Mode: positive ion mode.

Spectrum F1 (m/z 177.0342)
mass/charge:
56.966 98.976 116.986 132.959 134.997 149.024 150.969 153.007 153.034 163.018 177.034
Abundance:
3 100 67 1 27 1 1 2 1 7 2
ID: Probably not a sample metabolite as such: calcium adduct ion, CaC7H9N2O+. Elutes at 3.9 min.

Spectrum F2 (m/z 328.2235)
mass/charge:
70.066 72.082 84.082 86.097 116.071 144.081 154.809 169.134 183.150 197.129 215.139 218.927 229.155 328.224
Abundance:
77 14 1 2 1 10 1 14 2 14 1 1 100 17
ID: [M+H]+ of C16H29N3O4; a weak lead is Diprotin B, CC(C)CC(NC(=O)C1CCCN1C(=O)C(N)C(C)C)C(=O)O or something close to it. Class: Carboxylic acids and derivatives. Elutes at 3.9 min.
Peaks:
70.066 C4H8N+
72.082 C4H10N+
144.081 C10H10N+
169.134 C9H17N2O+
197.129 C10H17N2O2+
229.155 C11H21N2O3+ (C5H9NO lost)
328.224 precursor
Ranked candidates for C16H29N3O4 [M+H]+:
Diprotin B, CC(C)CC(NC(=O)C1CCCN1C(=O)C(N)C(C)C)C(=O)O, p=0.30
CCC(C)C(NC(=O)C1CCCN1C(=O)C(N)C(C)C)C(=O)O, p=0.11
other, p=0.59

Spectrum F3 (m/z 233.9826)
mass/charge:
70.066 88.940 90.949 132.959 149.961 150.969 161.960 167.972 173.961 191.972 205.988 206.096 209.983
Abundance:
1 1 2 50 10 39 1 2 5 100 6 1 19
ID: Reads as inorganic or metal-containing ion. Elutes at 3.9 min.

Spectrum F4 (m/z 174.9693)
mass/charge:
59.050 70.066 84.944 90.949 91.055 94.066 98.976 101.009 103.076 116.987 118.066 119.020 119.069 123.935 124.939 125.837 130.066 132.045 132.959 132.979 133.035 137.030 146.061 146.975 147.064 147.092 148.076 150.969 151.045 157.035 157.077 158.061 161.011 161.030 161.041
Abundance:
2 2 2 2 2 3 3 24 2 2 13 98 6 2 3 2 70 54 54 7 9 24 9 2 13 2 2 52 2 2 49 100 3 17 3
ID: Reads as inorganic or metal-containing ion. This scan alone may not settle the call. Elutes at 3.9 min.

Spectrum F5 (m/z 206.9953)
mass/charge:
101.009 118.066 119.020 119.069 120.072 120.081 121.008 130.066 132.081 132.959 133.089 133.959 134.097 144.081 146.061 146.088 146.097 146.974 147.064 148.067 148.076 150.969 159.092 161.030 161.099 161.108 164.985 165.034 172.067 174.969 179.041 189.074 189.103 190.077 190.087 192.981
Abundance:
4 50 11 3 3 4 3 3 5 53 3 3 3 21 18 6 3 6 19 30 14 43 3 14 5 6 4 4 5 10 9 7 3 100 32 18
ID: Mass differences fit CH4O to 174.969. Elutes at 3.9 min.

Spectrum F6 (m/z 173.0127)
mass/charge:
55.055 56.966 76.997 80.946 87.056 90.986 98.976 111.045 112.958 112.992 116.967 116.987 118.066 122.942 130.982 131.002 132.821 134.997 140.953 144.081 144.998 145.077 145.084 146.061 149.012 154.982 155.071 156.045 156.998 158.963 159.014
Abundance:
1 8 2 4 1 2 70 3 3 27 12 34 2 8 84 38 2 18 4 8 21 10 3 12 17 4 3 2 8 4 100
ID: Mass differences fit C2H2O to 131.002, C2H4O2 to 112.992. Elutes at 3.8 min.

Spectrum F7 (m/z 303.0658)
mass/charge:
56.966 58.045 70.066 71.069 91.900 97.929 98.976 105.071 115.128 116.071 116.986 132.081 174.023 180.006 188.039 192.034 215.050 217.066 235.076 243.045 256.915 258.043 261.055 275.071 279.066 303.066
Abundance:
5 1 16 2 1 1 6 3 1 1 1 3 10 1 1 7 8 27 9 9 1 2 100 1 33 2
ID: Probably not a sample metabolite as such: calcium adduct ion, CaC13H15N2O4+. This scan alone may not settle the call. Elutes at 3.9 min.

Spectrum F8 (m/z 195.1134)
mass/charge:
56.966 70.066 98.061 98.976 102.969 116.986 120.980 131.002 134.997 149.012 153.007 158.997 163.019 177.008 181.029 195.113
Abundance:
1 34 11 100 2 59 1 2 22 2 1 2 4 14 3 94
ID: Best ion formula, uncertain: C10H15N2O2+. Some main peaks are unassigned, so the spectrum may be mixed. Elutes at 3.9 min.

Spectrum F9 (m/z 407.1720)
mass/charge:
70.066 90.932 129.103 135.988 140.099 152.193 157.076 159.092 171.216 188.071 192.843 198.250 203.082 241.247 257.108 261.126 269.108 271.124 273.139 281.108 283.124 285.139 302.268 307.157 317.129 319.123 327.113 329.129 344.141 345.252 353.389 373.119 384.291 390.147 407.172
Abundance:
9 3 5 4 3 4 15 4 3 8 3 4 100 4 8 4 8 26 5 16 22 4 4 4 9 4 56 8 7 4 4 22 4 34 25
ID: [M+H]+ of C22H22N4O4; best candidate, uncertain: NC(Cc1c(-c2[nH]c3ccccc3c2CC(N)C(=O)O)[nH]c2ccccc12)C(=O)O. Elutes at 3.9 min.
Peaks:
70.066 C4H8N+
129.103 C6H13N2O+
157.076 C10H9N2+
159.092 C10H11N2+
188.071 C11H10NO2+
203.082 C11H11N2O2+
257.108 C18H13N2+
269.108 C19H13N2+
271.124 C19H15N2+
273.139 C19H17N2+
281.108 C20H13N2+
283.124 C20H15N2+
285.139 C20H17N2+
317.129 C20H17N2O2+ (C2H6N2O2 lost)
329.129 C21H17N2O2+ (CH6N2O2 lost)
344.141 C21H18N3O2+ (CH5NO2 lost)
390.147 C22H20N3O4+ (NH3 lost)
407.172 precursor
Ranked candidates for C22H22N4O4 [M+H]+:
NC(Cc1c(-c2[nH]c3ccccc3c2CC(N)C(=O)O)[nH]c2ccccc12)C(=O)O, p=0.52
NC(Cc1cn(C2(CC(N)C(=O)O)C=Nc3ccccc32)c2ccccc12)C(=O)O, p=0.04
other, p=0.44

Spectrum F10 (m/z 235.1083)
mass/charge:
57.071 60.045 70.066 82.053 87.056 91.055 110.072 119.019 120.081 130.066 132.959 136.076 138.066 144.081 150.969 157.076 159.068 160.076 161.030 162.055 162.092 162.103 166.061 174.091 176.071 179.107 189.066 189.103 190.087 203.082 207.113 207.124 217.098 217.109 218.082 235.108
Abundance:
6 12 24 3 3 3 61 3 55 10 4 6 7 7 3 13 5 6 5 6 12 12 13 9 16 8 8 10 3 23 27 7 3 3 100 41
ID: Likely formula C12H14N2O3 ([M+H]+, ion C12H15N2O3+). Elutes at 3.9 min.
Peaks:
57.071 C4H9+
60.045 C2H6NO+
70.066 C4H8N+
120.081 C8H10N+
130.066 C9H8N+
136.076 C8H10NO+ (C4H5NO2 lost)
144.081 C10H10N+ (C2H5NO3 lost)
157.076 C10H9N2+ (C2H6O3 lost)
160.076 C10H10NO+ (C2H5NO2 lost)
162.055 C9H8NO2+ (C3H7NO lost)
162.092 C10H12NO+ (C2H3NO2 lost)
174.091 C11H12NO+ (CH3NO2 lost)
176.071 C10H10NO2+ (C2H5NO lost)
179.107 C11H15O2+ (CN2O lost)
189.066 C10H9N2O2+ (C2H6O lost)
189.103 C11H13N2O+ (CH2O2 lost)
203.082 C11H11N2O2+ (CH4O lost)
207.113 C11H15N2O2+ (CO lost)
218.082 C12H12NO3+ (NH3 lost)
235.108 precursor
Ranked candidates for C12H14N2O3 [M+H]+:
CYCLO(-PHE-SER), O=C1NC(Cc2ccccc2)C(=O)NC1CO, p=0.26
other, p=0.74

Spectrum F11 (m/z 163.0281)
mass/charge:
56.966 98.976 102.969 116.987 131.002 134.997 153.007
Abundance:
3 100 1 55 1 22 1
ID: Reads as inorganic or metal-containing ion. Elutes at 3.9 min.

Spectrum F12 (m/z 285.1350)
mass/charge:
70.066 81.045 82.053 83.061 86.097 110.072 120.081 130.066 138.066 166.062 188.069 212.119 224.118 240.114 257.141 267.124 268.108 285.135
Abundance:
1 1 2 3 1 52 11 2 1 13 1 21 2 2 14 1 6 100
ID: [M+H]+ of C15H16N4O2; probably CYCLO(-HIS-PHE), O=C1NC(Cc2cnc[nH]2)C(=O)NC1Cc1ccccc1 or a near isomer. Elutes at 3.9 min.
Peaks:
83.061 C4H7N2+
110.072 C5H8N3+
120.081 C8H10N+
166.062 C7H8N3O2+
212.119 C13H14N3+ (C2H3NO2 lost)
257.141 C14H17N4O+ (CO lost)
268.108 C15H14N3O2+ (NH3 lost)
285.135 precursor
Ranked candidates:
CYCLO(-HIS-PHE), O=C1NC(Cc2cnc[nH]2)C(=O)NC1Cc1ccccc1 as [M+H]+, p=0.71
Phe-his, NC(Cc1ccccc1)C(=O)NC(Cc1cnc[nH]1)C(=O)O as [M+H-H2O]+, p=0.09
other, p=0.20

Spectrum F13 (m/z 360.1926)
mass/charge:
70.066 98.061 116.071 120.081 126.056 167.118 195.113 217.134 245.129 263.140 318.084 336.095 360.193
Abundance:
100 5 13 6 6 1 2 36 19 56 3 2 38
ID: [M+H]+ of C19H25N3O4; a weak lead is Pro-Pro-Phe, O=C(O)C(Cc1ccccc1)NC(=O)C1CCCN1C(=O)C1CCCN1 or something close to it. Class: Polypeptides. Elutes at 3.8 min.
Peaks:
70.066 C4H8N+
98.061 C5H8NO+
116.071 C5H10NO2+
120.081 C8H10N+
126.056 C6H8NO2+
217.134 C13H17N2O+
245.129 C14H17N2O2+
263.140 C14H19N2O3+ (C5H7NO lost)
360.193 precursor
Ranked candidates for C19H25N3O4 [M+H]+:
Pro-Pro-Phe, O=C(O)C(Cc1ccccc1)NC(=O)C1CCCN1C(=O)C1CCCN1, p=0.35
Pro-Phe-Pro, O=C(NC(Cc1ccccc1)C(=O)N1CCCC1C(=O)O)C1CCCN1, p=0.04
other, p=0.61

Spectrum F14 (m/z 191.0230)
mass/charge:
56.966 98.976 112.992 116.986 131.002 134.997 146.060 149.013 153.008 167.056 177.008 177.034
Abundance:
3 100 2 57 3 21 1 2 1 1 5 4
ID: Probably not a sample metabolite as such: calcium adduct ion, CaC5H11O5+. Elutes at 3.9 min.

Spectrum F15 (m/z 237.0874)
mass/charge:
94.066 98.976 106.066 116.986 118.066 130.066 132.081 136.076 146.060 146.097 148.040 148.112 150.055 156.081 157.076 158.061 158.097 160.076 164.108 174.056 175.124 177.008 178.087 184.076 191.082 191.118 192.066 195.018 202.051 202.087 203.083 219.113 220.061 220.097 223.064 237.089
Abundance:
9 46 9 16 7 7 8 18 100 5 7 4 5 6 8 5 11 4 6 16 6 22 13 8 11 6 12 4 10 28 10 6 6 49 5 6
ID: [M+H]+ of C11H12N2O4; probably Formylkynurenine, NC(CC(=O)c1ccccc1NC=O)C(=O)O or a near isomer. Elutes at 3.9 min.
Peaks:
94.066 C6H8N+
106.066 C7H8N+
118.066 C8H8N+
130.066 C9H8N+
132.081 C9H10N+
136.076 C8H10NO+
146.060 C9H8NO+ (C2H5NO3 lost)
146.097 C10H12N+ (CHNO4 lost)
148.040 C8H6NO2+ (C3H7NO2 lost)
150.055 C8H8NO2+ (C3H5NO2 lost)
157.076 C10H9N2+ (CH4O4 lost)
158.061 C10H8NO+ (CH5NO3 lost)
160.076 C10H10NO+ (CH3NO3 lost)
174.056 C10H8NO2+ (CH5NO2 lost)
178.087 C10H12NO2+ (CHNO2 lost)
191.082 C10H11N2O2+ (CH2O2 lost)
192.066 C10H10NO3+ (CH3NO lost)
202.051 C11H8NO3+ (H2O + NH3 lost)
220.061 C11H10NO4+ (NH3 lost)
237.089 precursor
Ranked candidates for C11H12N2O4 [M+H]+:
Formylkynurenine, NC(CC(=O)c1ccccc1NC=O)C(=O)O, p=0.49
O=C(O)C1CC2(O)c3ccccc3NC2(O)N1, p=0.05
3-(3-hydroxy-2-oxo-2,3-dihydro-1H-indol-3-yl)-alanine, NC(CC1(O)C(=O)Nc2ccccc21)C(=O)O, p=0.05
other, p=0.41

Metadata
Organism or sample type: Bacillus amyloliquefaciens
Acquired on: Q Exactive
Preparation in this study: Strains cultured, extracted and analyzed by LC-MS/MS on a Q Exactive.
Strain: GZYCT-4
Dataset: Tiny Earth JGI strains Batch 1
